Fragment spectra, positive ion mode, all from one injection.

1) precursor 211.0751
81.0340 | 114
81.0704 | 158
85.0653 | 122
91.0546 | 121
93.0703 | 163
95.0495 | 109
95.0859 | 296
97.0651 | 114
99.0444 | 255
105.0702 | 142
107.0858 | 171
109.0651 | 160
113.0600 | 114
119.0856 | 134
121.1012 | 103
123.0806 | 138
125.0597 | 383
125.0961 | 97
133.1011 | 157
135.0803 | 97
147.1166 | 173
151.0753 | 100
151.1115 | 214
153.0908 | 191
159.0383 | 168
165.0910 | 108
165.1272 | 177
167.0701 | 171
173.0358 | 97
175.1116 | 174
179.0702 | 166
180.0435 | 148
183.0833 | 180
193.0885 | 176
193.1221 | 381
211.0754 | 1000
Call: Ion formula probably C14H11O2+. The call may need more than this one scan. Observed at 146 s.

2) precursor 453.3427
83.0870 | 20
87.0456 | 14
89.0613 | 19
95.0174 | 27
95.0507 | 15
99.0454 | 13
100.1137 | 266
111.0458 | 21
123.0458 | 33
128.0724 | 30
137.0616 | 23
139.0408 | 15
139.0886 | 26
140.0721 | 14
147.0489 | 30
151.0412 | 33
181.0523 | 154 C12H7NO+•
182.0558 | 15
182.1570 | 59
209.1684 | 254
210.1489 | 241 C12H20NO2+
210.1699 | 52
211.1522 | 31
226.1912 | 94 C12H24N3O+
227.1778 | 14
227.1982 | 14
228.1631 | 20
303.0499 | 29
326.2862 | 52 C23H36N+
327.2864 | 13
336.2342 | 81
337.2375 | 21
435.2768 | 17
435.3323 | 317 C24H43N4O3+ loss of H2O
436.3354 | 121
453.3423 | 1000 C24H45N4O4+ (precursor)
Call: Ion formula probably C24H45N4O4+. This scan alone may not settle the call. Estimated probability 0.75. Observed at 150 s.

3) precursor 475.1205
85.0288 | 17
86.0969 | 17
87.0445 | 672 C4H7O2+
88.0477 | 49
89.0601 | 463 C4H9O2+
90.0634 | 17
95.0495 | 14
99.0444 | 16
103.0392 | 16
103.0757 | 14
131.0701 | 29 C6H11O3+
133.0859 | 358
134.0893 | 17
137.0595 | 68 C8H9O2+
151.0390 | 57 C8H7O3+
151.0753 | 26
162.0286 | 26
165.0909 | 15
167.0703 | 15
175.0755 | 20
177.1118 | 106 C8H17O4+
181.0493 | 49 C9H9O4+
195.1020 | 18
219.1229 | 17
221.1389 | 18
273.1701 | 22
312.1504 | 30
335.0723 | 25
344.1690 | 25
367.1537 | 16
457.2616 | 15
459.2778 | 86
475.1204 | 1000 C21H24NaO11+ (precursor)
Call: Tentatively COc1cc(C(=O)OCC2OC(Oc3ccc(O)cc3OC)C(O)C(O)C2O)ccc1O or a related isomer (C21H24O11, [M+Na]+). Estimated probability 0.50. Observed at 153 s.

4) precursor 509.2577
85.0296 | 13
86.0976 | 11
89.0611 | 9
99.0453 | 7
109.0298 | 9
109.0659 | 7
137.0596 | 18 C8H9O2+
151.0387 | 88 C8H7O3+
163.0768 | 9
167.0724 | 22
181.0492 | 151 C9H9O4+
181.0883 | 8
182.0551 | 13
184.0747 | 6
211.0784 | 11
219.1038 | 8
237.0915 | 22 C16H13O2+
238.0976 | 17
267.1563 | 91 C13H24NaO4+
289.1118 | 12 C9H21O10+
293.1215 | 11 C10H22NaO8+
294.1239 | 10
307.1215 | 9
311.1266 | 43
312.1305 | 53
313.1405 | 13
325.0955 | 7
463.2518 | 18 C20H40NaO10+ loss of CH2O2
509.2554 | 1000 C21H42NaO12+ (precursor)
Call: Ion formula probably C21H42NaO12+. This ion alone may not settle the call. Estimated probability 0.67. Observed at 153 s.

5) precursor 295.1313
89.0602 | 96
95.0494 | 94 C6H7O+
99.0444 | 114 C5H7O2+
103.0768 | 139
105.0702 | 113 C8H9+
107.0493 | 191 C7H7O+
109.0649 | 127 C7H9O+
121.0663 | 141
123.0805 | 115 C8H11O+
131.0491 | 281 C9H7O+
133.0647 | 822 C9H9O+
135.0804 | 250 C9H11O+
137.0596 | 173 C8H9O2+
139.0518 | 120
145.0646 | 184 C10H9O+
151.0389 | 193 C8H7O3+
151.0752 | 217 C9H11O2+
153.0908 | 91 C9H13O2+
163.0751 | 1000 C10H11O2+
164.0811 | 96
181.0493 | 427
199.0752 | 160 C13H11O2+ loss of C6H8O
209.1203 | 114
211.0751 | 559 C14H11O2+ loss of C5H8O
225.0910 | 112 C15H13O2+ loss of C4H6O
235.0750 | 247 C16H11O2+ loss of C3H8O
237.0280 | 115
237.0905 | 637 C16H13O2+ loss of C3H6O
249.0906 | 193 C17H13O2+ loss of C2H6O
251.1067 | 91 C17H15O2+ loss of C2H4O
253.0854 | 431 C16H13O3+ loss of C3H6
259.1111 | 162 C19H15O+ loss of 2 H2O
263.1055 | 89
277.1215 | 646 C19H17O2+ loss of H2O
278.1299 | 135 C19H18O2+•
279.1408 | 148
Call: Ion formula probably C19H19O3+. Estimated probability 0.55. Observed at 157 s.

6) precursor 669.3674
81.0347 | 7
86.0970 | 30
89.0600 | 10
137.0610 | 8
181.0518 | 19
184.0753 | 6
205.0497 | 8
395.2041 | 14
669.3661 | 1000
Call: Small ions: 89.0600 C4H9O2+, 86.0970 C5H12N+. Commonly read as 89.0600 (polyethylene glycol unit), though other structures fit. Formula: undetermined. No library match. Observed at 165 s.

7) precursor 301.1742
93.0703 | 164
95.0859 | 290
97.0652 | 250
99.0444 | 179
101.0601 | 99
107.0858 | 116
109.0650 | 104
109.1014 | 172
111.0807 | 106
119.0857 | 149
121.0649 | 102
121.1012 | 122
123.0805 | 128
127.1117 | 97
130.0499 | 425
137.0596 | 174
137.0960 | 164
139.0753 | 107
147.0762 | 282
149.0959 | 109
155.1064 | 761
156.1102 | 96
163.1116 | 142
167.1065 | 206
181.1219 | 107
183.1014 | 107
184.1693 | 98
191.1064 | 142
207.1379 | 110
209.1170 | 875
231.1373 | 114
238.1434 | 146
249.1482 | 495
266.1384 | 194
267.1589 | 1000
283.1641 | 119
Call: Precursor loses H2O to 283.1641, H2O + NH3 to 266.1384. Small ions: 147.0762 C5H11N2O3+, 130.0499 C5H8NO3+, 123.0805 C8H11O+, 121.1012 C9H13+, 121.0649 C8H9O+, 119.0857 C9H11+, 111.0807 C7H11O+, 109.1014 C8H13+, 109.0650 C7H9O+, 107.0858 C8H11+, 101.0601 C5H9O2+, 99.0444 C5H7O2+, 97.0652 C6H9O+, 95.0859 C7H11+, 93.0703 C7H9+. Formula: undetermined. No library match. Observed at 166 s.

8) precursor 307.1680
91.0546 | 468 C7H7+
92.0580 | 63
95.0494 | 24
95.0859 | 20
99.0444 | 26
107.0494 | 1000 C7H7O+
107.0856 | 22
108.0527 | 82
109.0649 | 20
121.0649 | 57 C8H9O+
123.0806 | 21
131.0491 | 813 C9H7O+
132.0524 | 87
133.0647 | 262 C9H9O+
134.0681 | 25
135.0803 | 21
145.0645 | 26
147.0803 | 161 C10H11O+
149.0960 | 21
157.0645 | 26
159.0803 | 218 C11H11O+
160.0835 | 25
161.0958 | 24
171.0802 | 33
173.0959 | 368 C12H13O+
174.0992 | 51
175.1120 | 20
185.1323 | 20
187.1115 | 312 C13H15O+
188.1149 | 54
189.1273 | 67 C13H17O+
213.1271 | 172 C15H17O+ loss of C6H6O
214.1315 | 29
214.1798 | 230
215.1833 | 52
307.1686 | 279 C21H23O2+ (precursor)
Call: Composition C21H23O2+; not identified further. This scan alone may not settle the call. Estimated probability 0.91. Observed at 197 s.

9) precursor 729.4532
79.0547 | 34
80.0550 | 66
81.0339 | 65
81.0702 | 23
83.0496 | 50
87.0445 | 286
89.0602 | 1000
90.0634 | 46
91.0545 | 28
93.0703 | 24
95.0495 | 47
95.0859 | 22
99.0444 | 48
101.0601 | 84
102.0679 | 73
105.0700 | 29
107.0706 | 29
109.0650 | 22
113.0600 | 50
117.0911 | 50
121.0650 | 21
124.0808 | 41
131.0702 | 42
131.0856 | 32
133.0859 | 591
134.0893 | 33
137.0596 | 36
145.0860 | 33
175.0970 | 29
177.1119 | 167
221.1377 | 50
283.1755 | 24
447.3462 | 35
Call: Small ions: 113.0600 C6H9O2+, 101.0601 C5H9O2+, 89.0602 C4H9O2+, 87.0445 C4H7O2+, 83.0496 C5H7O+, 81.0339 C5H5O+. Commonly read as 89.0602 (polyethylene glycol unit), though other structures fit. Candidate ion formulas, none certain: C37H65N2O12+ 0.20. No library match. Observed at 224 s.

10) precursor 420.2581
81.0704 | 146 C6H9+
83.0495 | 75 C5H7O+
83.0860 | 165 C6H11+
93.0702 | 101 C7H9+
95.0859 | 802 C7H11+
96.0892 | 77
97.0651 | 81 C6H9O+
97.1014 | 270 C7H13+
99.0443 | 105 C5H7O2+
107.0858 | 172 C8H11+
109.0650 | 110 C7H9O+
109.1013 | 204 C8H13+
111.0806 | 145 C7H11O+
123.0805 | 120 C8H11O+
125.0960 | 503 C8H13O+
135.0805 | 110 C9H11O+
141.0910 | 138 C8H13O2+
149.0956 | 73 C10H13O+
153.0911 | 101 C9H13O2+
159.1031 | 165
167.1062 | 123 C10H15O2+
171.1031 | 91
175.0971 | 125 C8H15O4+
189.1119 | 539 C9H17O4+
213.1115 | 280 C11H17O4+
215.1273 | 624 C11H19O4+
216.1309 | 94
227.1273 | 1000 C12H19O4+
228.1310 | 148
229.1431 | 199 C12H21O4+
231.1220 | 190 C11H19O5+
245.1378 | 704 C12H21O5+
246.1413 | 129
363.2135 | 155
385.2214 | 875 C20H33O7+ loss of H2O + NH3
386.2244 | 256
Call: Ion formula probably C20H38NO8+. Observed at 240 s.

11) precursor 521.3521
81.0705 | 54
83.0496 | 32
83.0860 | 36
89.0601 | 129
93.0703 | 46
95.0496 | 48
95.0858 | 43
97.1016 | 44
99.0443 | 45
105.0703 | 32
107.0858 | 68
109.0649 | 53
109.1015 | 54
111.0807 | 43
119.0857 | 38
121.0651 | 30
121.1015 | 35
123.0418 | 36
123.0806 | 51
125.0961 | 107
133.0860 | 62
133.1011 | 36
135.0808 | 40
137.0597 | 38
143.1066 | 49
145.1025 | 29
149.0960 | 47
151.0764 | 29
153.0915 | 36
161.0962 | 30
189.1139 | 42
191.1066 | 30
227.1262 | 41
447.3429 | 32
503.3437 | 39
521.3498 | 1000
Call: Precursor loses H2O to 503.3437. Small ions: 135.0808 C9H11O+, 125.0961 C8H13O+, 123.0806 C8H11O+, 121.1015 C9H13+, 121.0651 C8H9O+, 119.0857 C9H11+, 111.0807 C7H11O+, 109.1015 C8H13+, 109.0649 C7H9O+, 107.0858 C8H11+, 105.0703 C8H9+, 99.0443 C5H7O2+, 97.1016 C7H13+, 95.0858 C7H11+, 95.0496 C6H7O+, 93.0703 C7H9+, 89.0601 C4H9O2+, 83.0860 C6H11+, 83.0496 C5H7O+, 81.0705 C6H9+. Commonly read as 89.0601 (polyethylene glycol unit), though other structures fit. Formula: undetermined. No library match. Observed at 246 s.

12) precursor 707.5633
79.0554 | 30
81.0346 | 21
81.0710 | 20
83.0498 | 33
87.0445 | 46 C4H7O2+
89.0602 | 179
93.0711 | 31
95.0496 | 37
95.0861 | 34
99.0454 | 22
105.0715 | 20
107.0868 | 28
109.1026 | 21
119.0870 | 23
121.1026 | 27
123.0819 | 20
125.0963 | 45 C8H13O+
126.0525 | 171 C4H9NNaO2+
133.0857 | 92
133.1029 | 23
135.0817 | 32
149.0981 | 22
177.1143 | 26
184.0733 | 93
189.1143 | 28
227.1270 | 48
240.2318 | 157 C15H30NO+
241.2384 | 29
262.2137 | 199
263.2178 | 35
307.2714 | 237
308.2753 | 39
365.2123 | 30
365.2336 | 40
365.2771 | 1000
366.2803 | 239
Call: Ion formula probably C38H76N4NaO6+. Estimated probability 0.88. Observed at 259 s.

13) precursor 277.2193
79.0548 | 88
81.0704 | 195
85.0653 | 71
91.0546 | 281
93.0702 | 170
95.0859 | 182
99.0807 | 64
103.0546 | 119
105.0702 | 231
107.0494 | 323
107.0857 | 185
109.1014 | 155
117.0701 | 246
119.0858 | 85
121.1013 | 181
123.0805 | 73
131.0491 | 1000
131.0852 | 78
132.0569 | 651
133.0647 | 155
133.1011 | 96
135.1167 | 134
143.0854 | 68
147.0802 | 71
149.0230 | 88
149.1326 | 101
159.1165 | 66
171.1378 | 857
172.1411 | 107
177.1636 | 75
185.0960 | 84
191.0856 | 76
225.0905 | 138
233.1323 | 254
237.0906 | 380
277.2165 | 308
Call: Candidate ion formulas, none certain: C15H33O2S+ 0.13. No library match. Observed at 260 s.

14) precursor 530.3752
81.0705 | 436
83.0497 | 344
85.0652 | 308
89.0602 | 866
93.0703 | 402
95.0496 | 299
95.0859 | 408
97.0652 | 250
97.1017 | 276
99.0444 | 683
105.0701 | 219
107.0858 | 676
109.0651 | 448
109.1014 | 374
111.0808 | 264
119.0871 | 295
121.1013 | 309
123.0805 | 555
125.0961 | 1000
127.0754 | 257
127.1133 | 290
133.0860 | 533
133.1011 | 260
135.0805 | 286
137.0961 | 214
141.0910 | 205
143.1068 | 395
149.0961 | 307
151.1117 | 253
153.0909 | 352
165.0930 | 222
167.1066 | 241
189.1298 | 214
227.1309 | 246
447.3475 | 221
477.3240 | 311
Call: Small ions: 143.1068 C8H15O2+, 141.0910 C8H13O2+, 135.0805 C9H11O+, 127.0754 C7H11O2+, 125.0961 C8H13O+, 121.1013 C9H13+, 111.0808 C7H11O+, 109.1014 C8H13+, 109.0651 C7H9O+, 107.0858 C8H11+, 105.0701 C8H9+, 99.0444 C5H7O2+, 97.1017 C7H13+, 97.0652 C6H9O+, 95.0859 C7H11+, 95.0496 C6H7O+, 93.0703 C7H9+, 89.0602 C4H9O2+, 85.0652 C5H9O+, 83.0497 C5H7O+, 81.0705 C6H9+. Commonly read as 89.0602 (polyethylene glycol unit), though other structures fit. Formula: undetermined. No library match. Observed at 262 s.

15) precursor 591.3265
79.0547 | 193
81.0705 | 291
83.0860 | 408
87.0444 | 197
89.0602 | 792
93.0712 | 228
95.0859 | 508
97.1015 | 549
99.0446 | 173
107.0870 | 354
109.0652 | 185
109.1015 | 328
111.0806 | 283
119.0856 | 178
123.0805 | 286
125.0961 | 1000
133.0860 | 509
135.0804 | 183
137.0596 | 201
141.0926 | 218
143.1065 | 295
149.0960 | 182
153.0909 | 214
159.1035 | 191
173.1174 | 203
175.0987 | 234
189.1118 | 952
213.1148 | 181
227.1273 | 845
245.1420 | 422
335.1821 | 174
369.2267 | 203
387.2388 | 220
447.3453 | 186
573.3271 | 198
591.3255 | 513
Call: Small ions: 125.0961 C8H13O+, 123.0805 C8H11O+, 119.0856 C9H11+, 111.0806 C7H11O+, 109.1015 C8H13+, 109.0652 C7H9O+, 99.0446 C5H7O2+, 97.1015 C7H13+, 95.0859 C7H11+, 89.0602 C4H9O2+, 87.0444 C4H7O2+, 83.0860 C6H11+, 81.0705 C6H9+, 79.0547 C6H7+. Commonly read as 89.0602 (polyethylene glycol unit), though other structures fit. Candidate ion formulas, none certain: C31H47N2O9+ 0.22. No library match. Observed at 264 s.

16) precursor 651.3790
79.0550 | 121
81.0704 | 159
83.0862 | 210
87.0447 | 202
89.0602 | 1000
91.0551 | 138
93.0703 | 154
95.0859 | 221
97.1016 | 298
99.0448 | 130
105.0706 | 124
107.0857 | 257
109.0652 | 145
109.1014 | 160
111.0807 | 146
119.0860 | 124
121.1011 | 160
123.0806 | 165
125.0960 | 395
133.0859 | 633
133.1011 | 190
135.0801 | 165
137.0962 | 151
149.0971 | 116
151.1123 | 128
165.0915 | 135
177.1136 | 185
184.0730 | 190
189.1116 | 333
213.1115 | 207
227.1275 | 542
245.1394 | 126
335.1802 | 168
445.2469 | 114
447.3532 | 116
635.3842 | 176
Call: Small ions: 151.1123 C10H15O+, 137.0962 C9H13O+, 123.0806 C8H11O+, 121.1011 C9H13+, 119.0860 C9H11+, 111.0807 C7H11O+, 109.1014 C8H13+, 109.0652 C7H9O+, 107.0857 C8H11+, 105.0706 C8H9+, 99.0448 C5H7O2+, 97.1016 C7H13+, 95.0859 C7H11+, 93.0703 C7H9+, 91.0551 C7H7+, 89.0602 C4H9O2+, 87.0447 C4H7O2+, 83.0862 C6H11+, 81.0704 C6H9+, 79.0550 C6H7+. Commonly read as 89.0602 (polyethylene glycol unit), though other structures fit. Candidate ion formulas, none certain: C28H59O16+ 0.29. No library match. Observed at 274 s.

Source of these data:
Source given for the study: environmental samples
Instrument: Q Exactive
Sample metadata: material: surface swab; extract: 50% ethanol swab; setting: roommates apartment
Title: MS Human Habitat Group 4
